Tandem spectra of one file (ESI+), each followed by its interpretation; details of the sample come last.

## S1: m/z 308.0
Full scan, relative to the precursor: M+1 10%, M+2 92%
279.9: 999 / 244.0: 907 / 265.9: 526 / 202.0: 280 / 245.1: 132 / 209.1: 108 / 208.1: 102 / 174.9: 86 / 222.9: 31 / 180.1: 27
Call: Reads as inorganic or metal-containing ion. This scan alone may not settle the call. Confidence 0.78. RT = 3314 s CE 35.

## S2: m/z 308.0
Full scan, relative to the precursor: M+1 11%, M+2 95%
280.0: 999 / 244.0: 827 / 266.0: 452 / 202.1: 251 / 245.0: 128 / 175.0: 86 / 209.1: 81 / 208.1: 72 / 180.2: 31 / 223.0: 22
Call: Reads as inorganic or metal-containing ion. This scan alone may not settle the call. Confidence 0.78. RT = 3323 s CE 35.

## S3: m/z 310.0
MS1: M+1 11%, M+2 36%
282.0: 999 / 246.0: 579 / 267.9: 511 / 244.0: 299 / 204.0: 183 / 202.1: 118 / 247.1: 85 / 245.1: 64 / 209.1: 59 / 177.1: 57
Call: Reads as inorganic or metal-containing ion. This scan alone may not settle the call. Confidence 0.78. RT = 3328 s CE 35.

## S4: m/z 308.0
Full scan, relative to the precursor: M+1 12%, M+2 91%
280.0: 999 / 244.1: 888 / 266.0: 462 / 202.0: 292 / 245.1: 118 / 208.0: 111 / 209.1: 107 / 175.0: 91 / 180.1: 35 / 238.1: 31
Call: Reads as inorganic or metal-containing ion. This scan alone may not settle the call. Confidence 0.78. RT = 3331 s CE 35.

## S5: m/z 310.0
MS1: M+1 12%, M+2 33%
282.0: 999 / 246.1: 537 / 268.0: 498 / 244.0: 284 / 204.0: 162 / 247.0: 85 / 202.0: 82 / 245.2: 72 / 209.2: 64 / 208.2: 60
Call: Reads as inorganic or metal-containing ion. This scan alone may not settle the call. Confidence 0.78. RT = 3314 s CE 35.

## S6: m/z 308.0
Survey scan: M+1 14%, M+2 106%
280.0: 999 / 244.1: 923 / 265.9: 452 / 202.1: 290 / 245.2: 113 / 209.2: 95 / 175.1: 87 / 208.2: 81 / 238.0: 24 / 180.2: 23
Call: Reads as inorganic or metal-containing ion. This scan alone may not settle the call. Confidence 0.78. RT = 3325 s CE 35.

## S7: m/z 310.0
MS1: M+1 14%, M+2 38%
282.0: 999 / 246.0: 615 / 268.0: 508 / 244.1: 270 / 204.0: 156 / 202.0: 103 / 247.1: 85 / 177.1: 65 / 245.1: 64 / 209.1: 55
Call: Reads as inorganic or metal-containing ion. This scan alone may not settle the call. Confidence 0.78. RT = 3333 s CE 35.

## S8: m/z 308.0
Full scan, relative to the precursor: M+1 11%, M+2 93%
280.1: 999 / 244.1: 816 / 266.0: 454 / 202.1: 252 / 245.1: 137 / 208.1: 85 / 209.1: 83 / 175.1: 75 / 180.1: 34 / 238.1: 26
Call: Reads as inorganic or metal-containing ion. This scan alone may not settle the call. Confidence 0.78. RT = 3316 s CE 35.

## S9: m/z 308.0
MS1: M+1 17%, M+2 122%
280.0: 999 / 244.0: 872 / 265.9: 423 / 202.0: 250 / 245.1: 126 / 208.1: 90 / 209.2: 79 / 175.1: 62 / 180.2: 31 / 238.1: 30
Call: Reads as inorganic or metal-containing ion. This scan alone may not settle the call. Confidence 0.78. RT = 3335 s CE 35.

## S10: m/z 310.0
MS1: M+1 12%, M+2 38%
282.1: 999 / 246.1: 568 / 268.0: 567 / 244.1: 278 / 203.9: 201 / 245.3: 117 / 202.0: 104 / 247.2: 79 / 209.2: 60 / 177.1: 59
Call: Reads as inorganic or metal-containing ion. This scan alone may not settle the call. Confidence 0.78. RT = 3334 s CE 35.

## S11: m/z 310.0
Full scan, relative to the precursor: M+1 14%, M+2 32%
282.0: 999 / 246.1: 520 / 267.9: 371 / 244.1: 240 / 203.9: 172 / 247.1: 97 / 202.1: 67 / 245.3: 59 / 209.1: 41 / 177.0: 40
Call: Reads as inorganic or metal-containing ion. This scan alone may not settle the call. Confidence 0.78. RT = 3335 s CE 35.

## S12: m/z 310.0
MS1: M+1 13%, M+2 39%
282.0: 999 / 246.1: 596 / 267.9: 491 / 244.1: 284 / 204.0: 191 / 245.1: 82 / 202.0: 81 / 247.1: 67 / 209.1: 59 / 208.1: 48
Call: Reads as inorganic or metal-containing ion. This scan alone may not settle the call. Confidence 0.78. RT = 3327 s CE 35.

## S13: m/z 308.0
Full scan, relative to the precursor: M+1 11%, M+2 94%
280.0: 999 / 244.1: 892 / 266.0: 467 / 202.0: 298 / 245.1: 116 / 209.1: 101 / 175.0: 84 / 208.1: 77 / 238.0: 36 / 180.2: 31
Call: Reads as inorganic or metal-containing ion. This scan alone may not settle the call. Confidence 0.78. RT = 3320 s CE 35.

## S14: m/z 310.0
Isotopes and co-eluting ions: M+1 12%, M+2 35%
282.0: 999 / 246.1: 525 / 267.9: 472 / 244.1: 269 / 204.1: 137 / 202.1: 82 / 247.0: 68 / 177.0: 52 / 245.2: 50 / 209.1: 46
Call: Reads as inorganic or metal-containing ion. This scan alone may not settle the call. Confidence 0.78. RT = 3330 s CE 35.

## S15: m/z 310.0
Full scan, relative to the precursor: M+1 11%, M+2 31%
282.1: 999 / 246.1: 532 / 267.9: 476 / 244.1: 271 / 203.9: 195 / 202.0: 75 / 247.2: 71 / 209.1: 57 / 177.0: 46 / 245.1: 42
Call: Reads as inorganic or metal-containing ion. This scan alone may not settle the call. Confidence 0.78. RT = 3323 s CE 35.

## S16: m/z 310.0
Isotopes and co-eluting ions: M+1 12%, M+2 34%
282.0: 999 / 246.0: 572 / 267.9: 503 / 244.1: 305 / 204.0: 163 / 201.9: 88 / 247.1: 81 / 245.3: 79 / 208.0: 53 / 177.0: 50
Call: Reads as inorganic or metal-containing ion. This scan alone may not settle the call. Confidence 0.78. RT = 3320 s CE 35.

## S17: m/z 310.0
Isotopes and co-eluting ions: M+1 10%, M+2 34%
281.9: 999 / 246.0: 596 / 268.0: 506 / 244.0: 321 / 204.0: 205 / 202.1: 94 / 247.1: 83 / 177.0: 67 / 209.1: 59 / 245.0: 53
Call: Reads as inorganic or metal-containing ion. This scan alone may not settle the call. Confidence 0.78. RT = 3317 s CE 35.

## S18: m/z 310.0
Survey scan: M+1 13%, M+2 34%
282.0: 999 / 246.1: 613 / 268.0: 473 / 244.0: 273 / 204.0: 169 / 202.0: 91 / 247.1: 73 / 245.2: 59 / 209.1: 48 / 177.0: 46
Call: Reads as inorganic or metal-containing ion. This scan alone may not settle the call. Confidence 0.78. RT = 3319 s CE 35.

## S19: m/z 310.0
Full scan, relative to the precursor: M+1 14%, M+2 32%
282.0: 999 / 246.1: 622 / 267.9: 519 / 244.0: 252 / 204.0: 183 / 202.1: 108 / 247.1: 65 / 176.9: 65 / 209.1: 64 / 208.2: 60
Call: Reads as inorganic or metal-containing ion. This scan alone may not settle the call. Confidence 0.78. RT = 3316 s CE 35.

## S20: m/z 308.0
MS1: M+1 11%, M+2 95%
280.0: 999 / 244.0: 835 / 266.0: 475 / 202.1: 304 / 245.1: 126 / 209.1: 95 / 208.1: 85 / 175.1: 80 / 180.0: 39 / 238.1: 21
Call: Reads as inorganic or metal-containing ion. This scan alone may not settle the call. Confidence 0.78. RT = 3334 s CE 35.

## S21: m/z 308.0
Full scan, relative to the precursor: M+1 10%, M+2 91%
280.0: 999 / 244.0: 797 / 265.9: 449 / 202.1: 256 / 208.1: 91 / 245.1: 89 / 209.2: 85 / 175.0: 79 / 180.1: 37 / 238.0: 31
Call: Reads as inorganic or metal-containing ion. This scan alone may not settle the call. Confidence 0.78. RT = 3327 s CE 35.

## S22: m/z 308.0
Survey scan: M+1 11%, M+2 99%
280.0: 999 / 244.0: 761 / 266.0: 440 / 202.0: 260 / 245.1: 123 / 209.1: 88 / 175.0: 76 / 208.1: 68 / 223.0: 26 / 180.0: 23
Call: Reads as inorganic or metal-containing ion. This scan alone may not settle the call. Confidence 0.78. RT = 3324 s CE 35.

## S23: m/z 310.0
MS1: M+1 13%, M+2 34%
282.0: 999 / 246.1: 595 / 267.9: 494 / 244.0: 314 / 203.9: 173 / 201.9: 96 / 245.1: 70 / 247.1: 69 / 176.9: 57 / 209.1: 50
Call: Reads as inorganic or metal-containing ion. This scan alone may not settle the call. Confidence 0.78. RT = 3326 s CE 35.

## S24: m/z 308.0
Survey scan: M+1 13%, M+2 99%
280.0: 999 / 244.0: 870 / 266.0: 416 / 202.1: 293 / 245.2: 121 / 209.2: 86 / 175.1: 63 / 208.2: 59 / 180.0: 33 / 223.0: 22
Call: Reads as inorganic or metal-containing ion. This scan alone may not settle the call. Confidence 0.78. RT = 3328 s CE 35.

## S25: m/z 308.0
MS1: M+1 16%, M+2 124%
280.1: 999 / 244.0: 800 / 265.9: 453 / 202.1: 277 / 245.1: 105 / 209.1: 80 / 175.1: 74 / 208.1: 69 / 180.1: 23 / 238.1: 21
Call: Reads as inorganic or metal-containing ion. This scan alone may not settle the call. Confidence 0.78. RT = 3321 s CE 35.

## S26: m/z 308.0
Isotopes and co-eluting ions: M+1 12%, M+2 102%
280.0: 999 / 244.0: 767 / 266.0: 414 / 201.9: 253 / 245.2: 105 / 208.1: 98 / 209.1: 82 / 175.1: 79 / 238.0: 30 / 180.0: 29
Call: Reads as inorganic or metal-containing ion. This scan alone may not settle the call. Confidence 0.78. RT = 3317 s CE 35.

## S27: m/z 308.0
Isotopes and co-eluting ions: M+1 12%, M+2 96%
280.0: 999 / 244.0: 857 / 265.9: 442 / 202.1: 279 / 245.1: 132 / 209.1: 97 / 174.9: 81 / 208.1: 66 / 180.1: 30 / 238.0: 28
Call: Reads as inorganic or metal-containing ion. This scan alone may not settle the call. Confidence 0.78. RT = 3337 s CE 35.

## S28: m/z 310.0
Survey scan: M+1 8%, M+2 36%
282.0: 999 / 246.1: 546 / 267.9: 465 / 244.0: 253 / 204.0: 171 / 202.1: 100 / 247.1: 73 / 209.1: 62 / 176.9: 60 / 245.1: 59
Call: Reads as inorganic or metal-containing ion. This scan alone may not settle the call. Confidence 0.78. RT = 3324 s CE 35.

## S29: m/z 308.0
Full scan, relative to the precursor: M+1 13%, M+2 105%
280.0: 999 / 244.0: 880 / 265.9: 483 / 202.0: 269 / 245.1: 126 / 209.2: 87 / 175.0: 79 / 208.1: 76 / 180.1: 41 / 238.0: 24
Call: Reads as inorganic or metal-containing ion. This scan alone may not settle the call. Confidence 0.78. RT = 3330 s CE 35.

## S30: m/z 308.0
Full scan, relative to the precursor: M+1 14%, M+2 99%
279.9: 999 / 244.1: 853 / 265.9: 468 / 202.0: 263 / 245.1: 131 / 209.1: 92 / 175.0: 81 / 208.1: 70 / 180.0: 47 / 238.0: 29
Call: Reads as inorganic or metal-containing ion. This scan alone may not settle the call. Confidence 0.78. RT = 3332 s CE 35.

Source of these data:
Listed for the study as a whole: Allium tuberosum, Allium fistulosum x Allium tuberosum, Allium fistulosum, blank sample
MS platform: LTQ-FT (Thermo Fisher Scientific)
Sample: tissue: leaf; organism: Allium fistulosum; cultivar: Nissatonegi
Project: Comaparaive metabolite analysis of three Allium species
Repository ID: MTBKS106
